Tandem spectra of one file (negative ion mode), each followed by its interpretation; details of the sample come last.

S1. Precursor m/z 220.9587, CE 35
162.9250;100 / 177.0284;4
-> Tentative composition C8H5Cl2O3-. What was isolated is the M+2 isotope of that ion. tR 39.7 min.

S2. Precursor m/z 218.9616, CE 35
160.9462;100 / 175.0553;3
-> Tentative composition C8H5Cl2O3-. This scan alone may not settle the call. Some main peaks are unassigned, so the spectrum may be mixed. tR 39.7 min.

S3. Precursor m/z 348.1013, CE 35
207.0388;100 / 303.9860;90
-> Tentative composition C16H18N3O4S-. This scan alone may not settle the call. Some main peaks are unassigned, so the spectrum may be mixed. tR 39.8 min.

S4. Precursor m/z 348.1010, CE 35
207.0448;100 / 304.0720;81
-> Tentatively Ampicillin, CC1(C)SC2C(NC(=O)C(N)c3ccccc3)C(=O)N2C1C(=O)O or a related isomer (C16H19N3O4S, [M-H]-). This scan alone may not settle the call. tR 39.8 min.
Ranked candidates for C16H19N3O4S [M-H]-: Ampicillin, CC1(C)SC2C(NC(=O)C(N)c3ccccc3)C(=O)N2C1C(=O)O, p=0.56; CC1(C)SC2CN(NC(=O)Cc3ccccc3)C(=O)N2C1C(=O)O, p=0.06; Penicillin T, CC1(C)SC2C(NC(=O)Cc3ccc(N)cc3)C(=O)N2C1C(=O)O, p=0.06; cephradine, CC1=C(C(=O)O)N2C(=O)C(NC(=O)C(N)C3=CCC=CC3)C2SC1, p=0.04; none of these, p=0.28

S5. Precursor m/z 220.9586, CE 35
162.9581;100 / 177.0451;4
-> Composition C8H5Cl2O3-; not identified further. What was isolated is the M+2 isotope of that ion. tR 39.7 min.

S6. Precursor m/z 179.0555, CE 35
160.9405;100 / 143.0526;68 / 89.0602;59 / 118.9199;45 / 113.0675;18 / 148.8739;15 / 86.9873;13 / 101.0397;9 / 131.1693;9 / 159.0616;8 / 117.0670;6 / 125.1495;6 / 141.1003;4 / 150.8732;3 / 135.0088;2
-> Tentative composition C6H11O6-. This scan alone may not settle the call. Some main peaks are unassigned, so the spectrum may be mixed. tR 39.8 min.

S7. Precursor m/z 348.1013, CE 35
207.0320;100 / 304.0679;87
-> Tentatively Ampicillin, CC1(C)SC2C(NC(=O)C(N)c3ccccc3)C(=O)N2C1C(=O)O or a related isomer (C16H19N3O4S, [M-H]-). This scan alone may not settle the call. tR 39.7 min.
Ranked candidates for C16H19N3O4S [M-H]-: Ampicillin, CC1(C)SC2C(NC(=O)C(N)c3ccccc3)C(=O)N2C1C(=O)O, p=0.56; CC1(C)SC2CN(NC(=O)Cc3ccccc3)C(=O)N2C1C(=O)O, p=0.06; Penicillin T, CC1(C)SC2C(NC(=O)Cc3ccc(N)cc3)C(=O)N2C1C(=O)O, p=0.06; cephradine, CC1=C(C(=O)O)N2C(=O)C(NC(=O)C(N)C3=CCC=CC3)C2SC1, p=0.04; none of these, p=0.28

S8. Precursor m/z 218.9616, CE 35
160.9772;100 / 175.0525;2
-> Tentative composition C8H5Cl2O3-. Some main peaks are unassigned, so the spectrum may be mixed. tR 39.8 min.

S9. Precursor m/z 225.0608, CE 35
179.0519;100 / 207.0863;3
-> Tentative composition C7H13O8-. Another ion of the same compound would help confirm this. tR 39.9 min.

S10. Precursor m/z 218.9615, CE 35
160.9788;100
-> Tentative composition C8H5Cl2O3-. Some main peaks are unassigned, so the spectrum may be mixed. tR 39.8 min.

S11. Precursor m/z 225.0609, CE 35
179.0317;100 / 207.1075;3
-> Tentative composition C7H13O8-. Some main peaks are unassigned, so the spectrum may be mixed. tR 39.8 min.

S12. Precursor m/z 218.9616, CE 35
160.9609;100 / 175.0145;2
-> Composition C8H5Cl2O3-; not identified further. This scan alone may not settle the call. Some main peaks are unassigned, so the spectrum may be mixed. tR 39.8 min.

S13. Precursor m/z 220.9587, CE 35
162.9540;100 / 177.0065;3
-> Composition C8H5Cl2O3-; not identified further. What was isolated is the M+2 isotope of that ion. tR 39.7 min.

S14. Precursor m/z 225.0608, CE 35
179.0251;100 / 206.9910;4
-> Tentative composition C7H13O8-. Another ion of the same compound would help confirm this. Some main peaks are unassigned, so the spectrum may be mixed. tR 39.8 min.

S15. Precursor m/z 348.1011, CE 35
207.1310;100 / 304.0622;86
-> Tentative composition C16H18N3O4S-. This scan alone may not settle the call. Some main peaks are unassigned, so the spectrum may be mixed. tR 39.7 min.

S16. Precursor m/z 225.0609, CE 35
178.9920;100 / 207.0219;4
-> Tentative composition C7H13O8-. Some main peaks are unassigned, so the spectrum may be mixed. tR 39.7 min.

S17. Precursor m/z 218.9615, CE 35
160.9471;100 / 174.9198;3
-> Composition C8H5Cl2O3-; not identified further. This scan alone may not settle the call. Some main peaks are unassigned, so the spectrum may be mixed. tR 39.7 min.

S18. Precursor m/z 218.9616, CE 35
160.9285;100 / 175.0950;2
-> Composition C8H5Cl2O3-; not identified further. This scan alone may not settle the call. Some main peaks are unassigned, so the spectrum may be mixed. tR 39.7 min.

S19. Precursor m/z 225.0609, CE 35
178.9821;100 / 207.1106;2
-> Tentative composition C7H13O8-. Some main peaks are unassigned, so the spectrum may be mixed. tR 39.8 min.

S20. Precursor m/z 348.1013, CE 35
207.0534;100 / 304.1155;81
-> Tentatively Ampicillin, CC1(C)SC2C(NC(=O)C(N)c3ccccc3)C(=O)N2C1C(=O)O or a related isomer (C16H19N3O4S, [M-H]-). This scan alone may not settle the call. tR 39.8 min.
Ranked candidates for C16H19N3O4S [M-H]-: Ampicillin, CC1(C)SC2C(NC(=O)C(N)c3ccccc3)C(=O)N2C1C(=O)O, p=0.56; CC1(C)SC2CN(NC(=O)Cc3ccccc3)C(=O)N2C1C(=O)O, p=0.06; Penicillin T, CC1(C)SC2C(NC(=O)Cc3ccc(N)cc3)C(=O)N2C1C(=O)O, p=0.06; cephradine, CC1=C(C(=O)O)N2C(=O)C(NC(=O)C(N)C3=CCC=CC3)C2SC1, p=0.04; none of these, p=0.28

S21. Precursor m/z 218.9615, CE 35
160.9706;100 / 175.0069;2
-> Tentative composition C8H5Cl2O3-. This scan alone may not settle the call. Some main peaks are unassigned, so the spectrum may be mixed. tR 39.7 min.

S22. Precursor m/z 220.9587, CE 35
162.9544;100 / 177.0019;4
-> Composition C8H5Cl2O3-; not identified further. What was isolated is the M+2 isotope of that ion. tR 39.8 min.

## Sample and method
Listed for the study as a whole: Jatropha curcas, blank sample
Mass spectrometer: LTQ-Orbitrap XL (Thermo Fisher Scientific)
Run details: dev stage: stage 3; tissue: fruit; organism: Jatropha curcas; isolate: KDRI2022_SE15_JC0003
Data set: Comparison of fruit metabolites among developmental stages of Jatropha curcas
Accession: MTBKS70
